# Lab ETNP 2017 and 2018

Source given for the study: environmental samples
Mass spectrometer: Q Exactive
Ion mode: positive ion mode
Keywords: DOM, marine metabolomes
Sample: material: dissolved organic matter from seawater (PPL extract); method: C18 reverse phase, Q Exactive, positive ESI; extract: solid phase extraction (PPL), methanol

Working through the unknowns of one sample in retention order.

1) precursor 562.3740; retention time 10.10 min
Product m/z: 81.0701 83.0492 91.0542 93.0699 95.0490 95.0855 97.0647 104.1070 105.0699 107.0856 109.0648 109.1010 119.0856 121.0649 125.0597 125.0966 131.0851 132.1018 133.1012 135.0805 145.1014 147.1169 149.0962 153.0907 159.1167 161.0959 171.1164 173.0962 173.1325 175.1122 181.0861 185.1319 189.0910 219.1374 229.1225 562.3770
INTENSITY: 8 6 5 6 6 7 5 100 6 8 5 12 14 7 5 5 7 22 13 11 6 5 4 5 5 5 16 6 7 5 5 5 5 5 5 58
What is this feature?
Tentative composition C32H52NO7+.
Peak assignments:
- 81.0701 C6H9+
- 83.0492 C5H7O+
- 91.0542 C7H7+
- 93.0699 C7H9+
- 95.0490 C6H7O+
- 95.0855 C7H11+
- 97.0647 C6H9O+
- 104.1070 C5H14NO+
- 105.0699 C8H9+
- 107.0856 C8H11+
- 109.0648 C7H9O+
- 109.1010 C8H13+
- 119.0856 C9H11+
- 121.0649 C8H9O+
- 125.0597 C7H9O2+
- 125.0966 C8H13O+
- 131.0851 C10H11+
- 132.1018 C6H14NO2+
- 133.1012 C10H13+
- 135.0805 C9H11O+
- 145.1014 C11H13+
- 147.1169 C11H15+
- 149.0962 C10H13O+
- 153.0907 C9H13O2+
- 159.1167 C12H15+
- 161.0959 C11H13O+
- 171.1164 C13H15+
- 173.0962 C12H13O+
- 173.1325 C13H17+
- 175.1122 C12H15O+
- 181.0861 C10H13O3+
- 185.1319 C14H17+
- 189.0910 C12H13O2+
- 219.1374 C14H19O2+
- 229.1225 C15H17O2+
- 562.3770 precursor

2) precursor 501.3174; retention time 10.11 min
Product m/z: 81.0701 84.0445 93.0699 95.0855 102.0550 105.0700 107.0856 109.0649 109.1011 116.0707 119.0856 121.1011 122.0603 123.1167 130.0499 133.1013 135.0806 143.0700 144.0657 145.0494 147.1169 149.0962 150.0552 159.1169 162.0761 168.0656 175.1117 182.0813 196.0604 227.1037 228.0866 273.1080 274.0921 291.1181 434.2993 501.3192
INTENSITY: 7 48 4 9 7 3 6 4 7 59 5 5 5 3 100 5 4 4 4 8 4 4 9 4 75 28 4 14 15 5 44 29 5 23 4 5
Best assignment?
Tentative composition C25H45N2O8+.
Chance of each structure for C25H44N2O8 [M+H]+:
- O=C(O)CCCCCCCCCCCCCCCCC(=O)NC(CCC(=O)NCC(=O)O)C(=O)O, p=0.15
- other, p=0.85
Peak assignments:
- 81.0701 C6H9+
- 84.0445 C4H6NO+
- 93.0699 C7H9+
- 95.0855 C7H11+
- 102.0550 C4H8NO2+
- 107.0856 C8H11+
- 109.1011 C8H13+
- 116.0707 C5H10NO2+
- 119.0856 C9H11+
- 121.1011 C9H13+
- 122.0603 C7H8NO+
- 130.0499 C5H8NO3+
- 133.1013 C10H13+
- 143.0700 C7H11O3+
- 144.0657 C6H10NO3+
- 145.0494 C6H9O4+
- 150.0552 C8H8NO2+
- 162.0761 C6H12NO4+
- 168.0656 C8H10NO3+
- 182.0813 C9H12NO3+
- 196.0604 C9H10NO4+
- 228.0866 C10H14NO5+
- 273.1080 C11H17N2O6+
- 274.0921 C11H16NO7+
- 291.1181 C11H19N2O7+
- 501.3192 precursor

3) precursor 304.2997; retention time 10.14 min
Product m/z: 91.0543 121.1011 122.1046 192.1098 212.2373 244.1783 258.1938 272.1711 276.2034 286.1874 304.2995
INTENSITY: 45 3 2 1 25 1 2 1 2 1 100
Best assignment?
The ion is C21H38N+. Class: Benzene and substituted derivatives. A better scan would help confirm this.
Peak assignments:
- 91.0543 C7H7+
- 121.1011 C9H13+
- 212.2373 C14H30N+ (loss of C7H8)
- 304.2995 precursor

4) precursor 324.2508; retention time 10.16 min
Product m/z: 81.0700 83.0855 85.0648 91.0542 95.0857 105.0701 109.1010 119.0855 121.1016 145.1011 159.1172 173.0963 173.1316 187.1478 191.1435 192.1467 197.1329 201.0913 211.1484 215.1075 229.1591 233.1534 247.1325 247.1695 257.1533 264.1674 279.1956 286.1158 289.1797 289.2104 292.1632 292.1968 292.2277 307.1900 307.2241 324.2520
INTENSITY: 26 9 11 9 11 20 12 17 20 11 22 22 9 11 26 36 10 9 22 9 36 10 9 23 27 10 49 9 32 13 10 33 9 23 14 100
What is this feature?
Tentative composition C17H35NNaO3+. This ion alone may not settle the call.

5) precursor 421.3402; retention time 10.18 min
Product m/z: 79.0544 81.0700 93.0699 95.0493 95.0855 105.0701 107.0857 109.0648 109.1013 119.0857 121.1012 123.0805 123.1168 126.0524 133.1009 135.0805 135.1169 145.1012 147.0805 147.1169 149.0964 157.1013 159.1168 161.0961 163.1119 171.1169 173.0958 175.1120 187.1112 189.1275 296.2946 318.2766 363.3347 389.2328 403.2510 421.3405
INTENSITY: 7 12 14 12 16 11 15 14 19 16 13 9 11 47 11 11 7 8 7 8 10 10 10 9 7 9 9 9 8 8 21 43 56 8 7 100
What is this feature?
Ion C23H46N2NaO3+, likely [M+Na]+ of C23H46N2O3; structure open. Class: Carboxylic acids and derivatives.
Chance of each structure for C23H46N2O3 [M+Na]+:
- pendecamaine, CCCCCCCCCCCCCCCC(=O)NCCC[N+](C)(C)CC(=O)[O-], p=0.50
- other, p=0.50
Peak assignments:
- 79.0544 C6H7+
- 81.0700 C6H9+
- 93.0699 C7H9+
- 95.0493 C6H7O+
- 95.0855 C7H11+
- 105.0701 C8H9+
- 107.0857 C8H11+
- 109.0648 C7H9O+
- 109.1013 C8H13+
- 119.0857 C9H11+
- 121.1012 C9H13+
- 123.0805 C8H11O+
- 123.1168 C9H15+
- 126.0524 C4H9NNaO2+
- 133.1009 C10H13+
- 135.0805 C9H11O+
- 135.1169 C10H15+
- 145.1012 C11H13+
- 147.0805 C10H11O+
- 147.1169 C11H15+
- 149.0964 C10H13O+
- 157.1013 C12H13+
- 159.1168 C12H15+
- 161.0961 C11H13O+
- 163.1119 C11H15O+
- 171.1169 C13H15+
- 173.0958 C12H13O+
- 175.1120 C12H15O+
- 187.1112 C13H15O+
- 189.1275 C13H17O+
- 296.2946 C19H38NO+
- 318.2766 C19H37NNaO+
- 363.3347 C21H44N2NaO+ (loss of C2H2O2)
- 421.3405 precursor

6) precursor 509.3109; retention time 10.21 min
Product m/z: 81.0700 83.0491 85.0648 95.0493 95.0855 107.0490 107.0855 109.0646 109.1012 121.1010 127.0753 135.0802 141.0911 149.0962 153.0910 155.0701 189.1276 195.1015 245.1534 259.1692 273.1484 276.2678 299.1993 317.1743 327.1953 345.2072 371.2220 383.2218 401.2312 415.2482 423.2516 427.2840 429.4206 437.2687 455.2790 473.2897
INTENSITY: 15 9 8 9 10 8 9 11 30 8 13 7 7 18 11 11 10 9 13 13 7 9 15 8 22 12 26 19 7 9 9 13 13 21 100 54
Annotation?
Ion C28H45O8+, likely [M+H]+ of C28H44O8; structure open.
Peak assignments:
- 81.0700 C6H9+
- 83.0491 C5H7O+
- 85.0648 C5H9O+
- 95.0493 C6H7O+
- 95.0855 C7H11+
- 107.0490 C7H7O+
- 107.0855 C8H11+
- 109.0646 C7H9O+
- 109.1012 C8H13+
- 121.1010 C9H13+
- 127.0753 C7H11O2+
- 135.0802 C9H11O+
- 141.0911 C8H13O2+
- 149.0962 C10H13O+
- 153.0910 C9H13O2+
- 155.0701 C8H11O3+
- 189.1276 C13H17O+
- 195.1015 C11H15O3+
- 245.1534 C16H21O2+
- 259.1692 C17H23O2+
- 273.1484 C17H21O3+
- 317.1743 C19H25O4+
- 345.2072 C21H29O4+
- 415.2482 C25H35O5+ (loss of C3H10O3)
- 423.2516 C27H35O4+ (loss of CH10O4)
- 427.2840 C27H39O4+ (loss of CH6O4)
- 437.2687 C28H37O4+ (loss of H8O4)
- 455.2790 C28H39O5+ (loss of 3 H2O)
- 473.2897 C28H41O6+ (loss of 2 H2O)

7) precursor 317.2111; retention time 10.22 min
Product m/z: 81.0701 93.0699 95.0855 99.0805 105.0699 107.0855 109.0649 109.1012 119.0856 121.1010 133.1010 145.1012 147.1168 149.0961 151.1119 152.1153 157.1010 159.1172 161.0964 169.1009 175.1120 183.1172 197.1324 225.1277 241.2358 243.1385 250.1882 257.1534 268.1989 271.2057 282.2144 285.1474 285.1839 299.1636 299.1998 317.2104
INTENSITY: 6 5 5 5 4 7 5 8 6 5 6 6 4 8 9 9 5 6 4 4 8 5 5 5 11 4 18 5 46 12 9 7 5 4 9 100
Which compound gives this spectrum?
The ion is C20H29O3+.
Peak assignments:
- 81.0701 C6H9+
- 93.0699 C7H9+
- 95.0855 C7H11+
- 99.0805 C6H11O+
- 105.0699 C8H9+
- 107.0855 C8H11+
- 109.0649 C7H9O+
- 109.1012 C8H13+
- 119.0856 C9H11+
- 121.1010 C9H13+
- 133.1010 C10H13+
- 145.1012 C11H13+
- 147.1168 C11H15+
- 149.0961 C10H13O+
- 151.1119 C10H15O+
- 157.1010 C12H13+
- 159.1172 C12H15+
- 161.0964 C11H13O+
- 169.1009 C13H13+
- 175.1120 C12H15O+
- 183.1172 C14H15+
- 197.1324 C15H17+
- 243.1385 C16H19O2+ (loss of C4H10O)
- 257.1534 C17H21O2+ (loss of C3H8O)
- 271.2057 C19H27O+ (loss of CH2O2)
- 285.1839 C19H25O2+ (loss of CH4O)
- 299.1998 C20H27O2+ (loss of H2O)
- 317.2104 precursor

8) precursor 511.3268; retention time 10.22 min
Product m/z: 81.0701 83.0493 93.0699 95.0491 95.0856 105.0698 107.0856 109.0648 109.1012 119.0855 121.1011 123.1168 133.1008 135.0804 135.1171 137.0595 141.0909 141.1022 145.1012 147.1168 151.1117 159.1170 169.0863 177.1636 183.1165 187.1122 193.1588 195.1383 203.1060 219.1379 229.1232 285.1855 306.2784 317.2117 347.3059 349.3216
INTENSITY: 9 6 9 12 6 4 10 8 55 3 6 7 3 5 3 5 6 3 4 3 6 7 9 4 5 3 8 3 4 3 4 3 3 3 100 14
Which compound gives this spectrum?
Ion C28H47O8+, likely [M+H]+ of C28H46O8; structure open. Much of the strong signal is not assigned to this ion.

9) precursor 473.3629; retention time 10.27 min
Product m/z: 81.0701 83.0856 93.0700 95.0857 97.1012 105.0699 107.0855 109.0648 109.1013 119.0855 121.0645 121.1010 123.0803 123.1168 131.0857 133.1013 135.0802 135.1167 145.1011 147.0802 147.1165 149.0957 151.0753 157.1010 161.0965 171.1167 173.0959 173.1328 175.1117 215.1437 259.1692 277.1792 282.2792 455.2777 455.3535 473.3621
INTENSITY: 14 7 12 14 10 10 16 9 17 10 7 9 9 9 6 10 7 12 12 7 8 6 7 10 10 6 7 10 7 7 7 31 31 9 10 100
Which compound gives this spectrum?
The ion is C30H49O4+.
Peak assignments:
- 81.0701 C6H9+
- 83.0856 C6H11+
- 93.0700 C7H9+
- 95.0857 C7H11+
- 97.1012 C7H13+
- 105.0699 C8H9+
- 107.0855 C8H11+
- 109.0648 C7H9O+
- 109.1013 C8H13+
- 119.0855 C9H11+
- 121.0645 C8H9O+
- 121.1010 C9H13+
- 123.0803 C8H11O+
- 123.1168 C9H15+
- 131.0857 C10H11+
- 133.1013 C10H13+
- 135.0802 C9H11O+
- 135.1167 C10H15+
- 145.1011 C11H13+
- 147.0802 C10H11O+
- 147.1165 C11H15+
- 149.0957 C10H13O+
- 151.0753 C9H11O2+
- 157.1010 C12H13+
- 161.0965 C11H13O+
- 171.1167 C13H15+
- 173.0959 C12H13O+
- 173.1328 C13H17+
- 175.1117 C12H15O+
- 215.1437 C15H19O+
- 259.1692 C17H23O2+
- 277.1792 C17H25O3+
- 455.3535 C30H47O3+ (loss of H2O)
- 473.3621 precursor

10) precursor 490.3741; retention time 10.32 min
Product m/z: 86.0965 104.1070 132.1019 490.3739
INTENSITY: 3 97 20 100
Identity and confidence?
Likely LDGCC 16:0, CCCCCCCCCCCCCCCC(=O)OCC(O)COC(OCC[N+](C)(C)C)C(=O)[O-] or a close isomer (C26H51NO7, [M+H]+).
Chance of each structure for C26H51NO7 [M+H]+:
- LDGCC 16:0, CCCCCCCCCCCCCCCC(=O)OCC(O)COC(OCC[N+](C)(C)C)C(=O)[O-], p=0.84
- other, p=0.16
Peak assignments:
- 104.1070 C5H14NO+
- 132.1019 C6H14NO2+
- 490.3739 precursor

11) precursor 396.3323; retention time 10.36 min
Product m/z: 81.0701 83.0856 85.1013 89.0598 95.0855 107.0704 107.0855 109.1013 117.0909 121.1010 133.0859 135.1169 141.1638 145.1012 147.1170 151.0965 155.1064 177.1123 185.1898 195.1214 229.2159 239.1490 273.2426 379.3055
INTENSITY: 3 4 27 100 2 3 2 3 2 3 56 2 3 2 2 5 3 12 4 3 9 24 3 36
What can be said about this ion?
[M+NH4]+ of C20H42O6; a weak lead is 2-[2-[2-[2-(2-decoxyethoxy)ethoxy]ethoxy]ethoxy]ethanol, CCCCCCCCCCOCCOCCOCCOCCOCCO or something close to it. Class: Organooxygen compounds.
Chance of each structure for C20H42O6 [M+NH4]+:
- 2-[2-[2-[2-(2-decoxyethoxy)ethoxy]ethoxy]ethoxy]ethanol, CCCCCCCCCCOCCOCCOCCOCCOCCO, p=0.50
- CCCCC(C)CCCCOCCOCCOCCOCCOCCO, p=0.06
- CCCCCCC(C)CCOCCOCCOCCOCCOCCO, p=0.05
- CC(C)CCCCCCCOCCOCCOCCOCCOCCO, p=0.04
- CCCCCC(C)CCCOCCOCCOCCOCCOCCO, p=0.04
- other, p=0.31
Peak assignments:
- 83.0856 C6H11+
- 85.1013 C6H13+
- 89.0598 C4H9O2+
- 133.0859 C6H13O3+
- 151.0965 C6H15O4+
- 177.1123 C8H17O4+
- 239.1490 C10H23O6+
- 379.3055 C20H43O6+ (loss of NH3)

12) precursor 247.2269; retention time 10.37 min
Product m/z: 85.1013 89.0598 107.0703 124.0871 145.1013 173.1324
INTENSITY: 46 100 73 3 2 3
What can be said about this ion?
[M+H]+ of C14H30O3; a weak lead is 2-(2-decoxyethoxy)ethanol, CCCCCCCCCCOCCOCCO or something close to it. Class: Organooxygen compounds.
Chance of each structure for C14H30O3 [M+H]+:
- 2-(2-decoxyethoxy)ethanol, CCCCCCCCCCOCCOCCO, p=0.61
- 2-[2-(8-methylnonoxy)ethoxy]ethanol, CC(C)CCCCCCCOCCOCCO, p=0.05
- other, p=0.34
Peak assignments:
- 85.1013 C6H13+
- 107.0703 C4H11O3+

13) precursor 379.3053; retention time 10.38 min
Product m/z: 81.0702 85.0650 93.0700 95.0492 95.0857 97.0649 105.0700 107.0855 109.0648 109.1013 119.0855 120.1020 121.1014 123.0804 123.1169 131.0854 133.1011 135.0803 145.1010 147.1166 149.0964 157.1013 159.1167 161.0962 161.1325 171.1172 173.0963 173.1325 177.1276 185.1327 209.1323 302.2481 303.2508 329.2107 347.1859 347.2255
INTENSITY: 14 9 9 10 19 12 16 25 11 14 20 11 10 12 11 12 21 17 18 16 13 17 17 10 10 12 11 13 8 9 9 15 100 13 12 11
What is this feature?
Ion C20H43O6+, likely [M+H]+ of C20H42O6; structure open. A better scan would help confirm this.
Chance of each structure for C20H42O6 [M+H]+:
- 2-[2-[2-[2-(2-decoxyethoxy)ethoxy]ethoxy]ethoxy]ethanol, CCCCCCCCCCOCCOCCOCCOCCOCCO, p=0.44
- CCCCCCC(C)CCOCCOCCOCCOCCOCCO, p=0.04
- other, p=0.52
Peak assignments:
- 81.0702 C6H9+
- 85.0650 C5H9O+
- 93.0700 C7H9+
- 95.0492 C6H7O+
- 95.0857 C7H11+
- 97.0649 C6H9O+
- 105.0700 C8H9+
- 107.0855 C8H11+
- 109.0648 C7H9O+
- 109.1013 C8H13+
- 119.0855 C9H11+
- 121.1014 C9H13+
- 123.0804 C8H11O+
- 123.1169 C9H15+
- 131.0854 C10H11+
- 133.1011 C10H13+
- 135.0803 C9H11O+
- 145.1010 C11H13+
- 147.1166 C11H15+
- 149.0964 C10H13O+
- 157.1013 C12H13+
- 159.1167 C12H15+
- 161.0962 C11H13O+
- 161.1325 C12H17+
- 171.1172 C13H15+
- 173.1325 C13H17+
- 177.1276 C12H17O+
- 185.1327 C14H17+

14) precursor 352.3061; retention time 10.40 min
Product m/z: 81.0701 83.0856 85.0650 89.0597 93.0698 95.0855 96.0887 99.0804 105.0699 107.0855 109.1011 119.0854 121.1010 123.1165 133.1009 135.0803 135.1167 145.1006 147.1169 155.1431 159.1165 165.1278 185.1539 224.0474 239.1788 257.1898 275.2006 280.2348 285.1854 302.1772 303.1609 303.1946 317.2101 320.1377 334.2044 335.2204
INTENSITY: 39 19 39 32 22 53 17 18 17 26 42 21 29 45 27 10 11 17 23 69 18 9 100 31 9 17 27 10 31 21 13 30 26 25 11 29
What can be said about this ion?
Tentative composition C18H42NO5+. This ion alone may not settle the call.
Peak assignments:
- 81.0701 C6H9+
- 83.0856 C6H11+
- 85.0650 C5H9O+
- 93.0698 C7H9+
- 95.0855 C7H11+
- 99.0804 C6H11O+
- 105.0699 C8H9+
- 107.0855 C8H11+
- 109.1011 C8H13+
- 119.0854 C9H11+
- 121.1010 C9H13+
- 123.1165 C9H15+
- 133.1009 C10H13+
- 135.0803 C9H11O+
- 135.1167 C10H15+
- 145.1006 C11H13+
- 147.1169 C11H15+
- 155.1431 C10H19O+
- 159.1165 C12H15+
- 165.1278 C11H17O+
- 185.1539 C11H21O2+

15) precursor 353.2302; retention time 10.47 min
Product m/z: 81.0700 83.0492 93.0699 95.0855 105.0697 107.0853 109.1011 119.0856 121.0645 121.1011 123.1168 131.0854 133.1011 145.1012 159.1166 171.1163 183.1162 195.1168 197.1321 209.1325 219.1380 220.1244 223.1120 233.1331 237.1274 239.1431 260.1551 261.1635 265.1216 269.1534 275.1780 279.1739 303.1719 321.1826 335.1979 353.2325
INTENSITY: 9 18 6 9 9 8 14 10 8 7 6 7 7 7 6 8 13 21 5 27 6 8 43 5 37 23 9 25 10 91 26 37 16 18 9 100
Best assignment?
Fragments with one fitting formula: 171.1163 C13H15+, 159.1166 C12H15+, 145.1012 C11H13+, 133.1011 C10H13+, 131.0854 C10H11+, 123.1168 C9H15+, 121.1011 C9H13+, 121.0645 C8H9O+, 119.0856 C9H11+, 109.1011 C8H13+, 107.0853 C8H11+, 105.0697 C8H9+, 95.0855 C7H11+, 93.0699 C7H9+, 83.0492 C5H7O+, 81.0700 C6H9+.

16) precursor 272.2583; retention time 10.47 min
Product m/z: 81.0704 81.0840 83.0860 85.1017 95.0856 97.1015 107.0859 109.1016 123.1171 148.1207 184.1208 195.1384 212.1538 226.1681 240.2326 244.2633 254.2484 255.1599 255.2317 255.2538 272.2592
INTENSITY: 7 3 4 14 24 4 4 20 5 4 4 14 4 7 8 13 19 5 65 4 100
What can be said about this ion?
[M+H]+ of C16H33NO2; a weak lead is Myristoyl Ethanolamide, CCCCCCCCCCCCCC(=O)NCCO or something close to it. Class: Organonitrogen compounds.
Chance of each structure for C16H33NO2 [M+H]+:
- Myristoyl Ethanolamide, CCCCCCCCCCCCCC(=O)NCCO, p=0.62
- N-(3-hydroxypropyl)tridecanamide, CCCCCCCCCCCCC(=O)NCCCO, p=0.08
- other, p=0.30
Peak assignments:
- 81.0704 C6H9+
- 83.0860 C6H11+
- 85.1017 C6H13+
- 95.0856 C7H11+
- 97.1015 C7H13+
- 107.0859 C8H11+
- 109.1016 C8H13+
- 123.1171 C9H15+
- 240.2326 C15H30NO+ (loss of CH4O)
- 244.2633 C15H34NO+ (loss of CO)
- 254.2484 C16H32NO+ (loss of H2O)
- 255.2317 C16H31O2+ (loss of NH3)
- 272.2592 precursor
